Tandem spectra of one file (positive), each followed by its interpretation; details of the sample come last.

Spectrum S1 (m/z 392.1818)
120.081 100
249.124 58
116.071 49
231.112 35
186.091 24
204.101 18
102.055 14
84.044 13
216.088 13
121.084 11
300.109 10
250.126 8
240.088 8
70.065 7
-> Likely Glu-Phe-Pro, NC(CCC(=O)O)C(=O)NC(Cc1ccccc1)C(=O)N1CCCC1C(=O)O or a close isomer (C19H25N3O6, [M+H]+). Likely class: Carboxylic acids and derivatives. Retention time: 3.0 min.
Ranked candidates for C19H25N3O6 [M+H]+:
- 0.73 Glu-Phe-Pro, NC(CCC(=O)O)C(=O)NC(Cc1ccccc1)C(=O)N1CCCC1C(=O)O
- 0.04 Phe-Glu-Pro, NC(Cc1ccccc1)C(=O)NC(CCC(=O)O)C(=O)N1CCCC1C(=O)O
- 0.23 other
Peaks:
- 249.124: C13H17N2O3+
- 240.088: C11H14NO5+
- 231.112: C13H15N2O2+
- 216.088: C9H14NO5+
- 204.101: C12H14NO2+
- 186.091: C12H12NO+
- 120.081: C8H10N+
- 116.071: C5H10NO2+
- 102.055: C4H8NO2+
- 84.044: C4H6NO+
- 70.065: C4H8N+

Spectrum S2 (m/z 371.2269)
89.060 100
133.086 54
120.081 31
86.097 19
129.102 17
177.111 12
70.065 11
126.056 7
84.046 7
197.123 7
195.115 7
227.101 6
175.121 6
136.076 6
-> Small ions: 89.060 C4H9O2+, 86.097 C5H12N+, 84.046 C4H6NO+, 70.065 C4H8N+. Retention time: 3.1 min.

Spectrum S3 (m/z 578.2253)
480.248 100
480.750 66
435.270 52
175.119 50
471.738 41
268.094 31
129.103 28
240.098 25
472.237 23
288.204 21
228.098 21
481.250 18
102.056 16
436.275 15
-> Neutral losses: H3PO4 to 480.248. Small ions: 102.056 C4H8NO2+. Retention time: 3.1 min.

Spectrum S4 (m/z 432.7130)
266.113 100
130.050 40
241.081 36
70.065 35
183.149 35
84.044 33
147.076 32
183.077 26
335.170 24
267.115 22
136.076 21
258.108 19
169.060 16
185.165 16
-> Small ions: 70.065 C4H8N+. Retention time: 3.1 min.

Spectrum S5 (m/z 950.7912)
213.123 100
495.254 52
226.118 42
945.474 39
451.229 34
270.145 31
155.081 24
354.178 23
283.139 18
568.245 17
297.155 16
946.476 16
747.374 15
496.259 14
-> Not annotated. Retention time: 3.1 min.

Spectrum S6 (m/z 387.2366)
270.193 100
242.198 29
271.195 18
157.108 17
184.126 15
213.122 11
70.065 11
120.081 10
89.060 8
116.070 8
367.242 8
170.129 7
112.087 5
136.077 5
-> Small ions: 116.070 C5H10NO2+, 89.060 C4H9O2+, 70.065 C4H8N+. Retention time: 3.1 min.

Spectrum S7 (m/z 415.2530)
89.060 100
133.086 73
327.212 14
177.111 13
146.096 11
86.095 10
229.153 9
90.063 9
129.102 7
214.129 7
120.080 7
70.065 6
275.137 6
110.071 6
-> Likely Nonaethylene glycol, OCCOCCOCCOCCOCCOCCOCCOCCOCCO (C18H38O10, [M+H]+). Retention time: 3.2 min.
Ranked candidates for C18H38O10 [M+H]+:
- 0.70 Nonaethylene glycol, OCCOCCOCCOCCOCCOCCOCCOCCOCCO
- 0.30 other
Peaks:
- 177.111: C8H17O4+ (*CCOCCOCCOCCO)
- 133.086: C6H13O3+ (*CCOCCOCCO)
- 89.060: C4H9O2+ (*CCOCCO)

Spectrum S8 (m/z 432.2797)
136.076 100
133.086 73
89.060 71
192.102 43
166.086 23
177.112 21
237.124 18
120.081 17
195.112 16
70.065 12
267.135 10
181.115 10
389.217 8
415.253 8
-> Tentative composition C18H42NO10+. Retention time: 3.2 min.
Peaks:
- 415.253: C18H39O10+ (loss of NH3)
- 192.102: C11H14NO2+
- 177.112: C8H17O4+
- 166.086: C9H12NO2+
- 133.086: C6H13O3+
- 89.060: C4H9O2+

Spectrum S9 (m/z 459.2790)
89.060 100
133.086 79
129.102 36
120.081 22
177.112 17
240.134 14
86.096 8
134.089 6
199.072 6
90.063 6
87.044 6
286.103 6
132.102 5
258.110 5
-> Small ions: 89.060 C4H9O2+, 87.044 C4H7O2+, 86.096 C5H12N+. Retention time: 3.3 min.

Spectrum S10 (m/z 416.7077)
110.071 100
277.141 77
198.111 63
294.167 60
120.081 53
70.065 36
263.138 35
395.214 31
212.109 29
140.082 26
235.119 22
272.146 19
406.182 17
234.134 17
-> Small ions: 70.065 C4H8N+. Retention time: 3.3 min.

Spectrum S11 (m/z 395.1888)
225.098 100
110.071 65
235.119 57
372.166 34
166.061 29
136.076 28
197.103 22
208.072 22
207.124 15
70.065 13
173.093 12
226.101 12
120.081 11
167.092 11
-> Small ions: 70.065 C4H8N+. Retention time: 3.4 min.

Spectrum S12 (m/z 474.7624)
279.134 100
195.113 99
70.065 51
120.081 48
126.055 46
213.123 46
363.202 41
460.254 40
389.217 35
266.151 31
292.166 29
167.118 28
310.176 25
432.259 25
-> Small ions: 70.065 C4H8N+. Retention time: 3.4 min.

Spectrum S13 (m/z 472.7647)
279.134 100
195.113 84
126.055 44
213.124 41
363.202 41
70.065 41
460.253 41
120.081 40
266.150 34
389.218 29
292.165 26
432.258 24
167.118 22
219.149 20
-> Small ions: 70.065 C4H8N+. Retention time: 3.4 min.

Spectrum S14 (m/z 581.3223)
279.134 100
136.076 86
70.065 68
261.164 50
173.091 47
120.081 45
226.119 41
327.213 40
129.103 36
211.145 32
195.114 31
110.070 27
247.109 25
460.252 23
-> Small ions: 70.065 C4H8N+. Retention time: 3.4 min.

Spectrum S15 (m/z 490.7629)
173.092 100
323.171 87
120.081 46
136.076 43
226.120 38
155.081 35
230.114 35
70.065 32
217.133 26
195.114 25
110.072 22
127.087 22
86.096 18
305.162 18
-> Small ions: 86.096 C5H12N+, 70.065 C4H8N+. Retention time: 3.6 min.

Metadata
Sample origin: Homo sapiens
Mass spectrometer: maXis
Preparation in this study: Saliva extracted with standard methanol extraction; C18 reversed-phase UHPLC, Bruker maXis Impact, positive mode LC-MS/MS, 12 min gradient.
Extract: methanol
Time: time point 9
Material: saliva
Treatment: after tooth brushing
Method: Vials
Dataset: SEED - Saliva Metabolomics
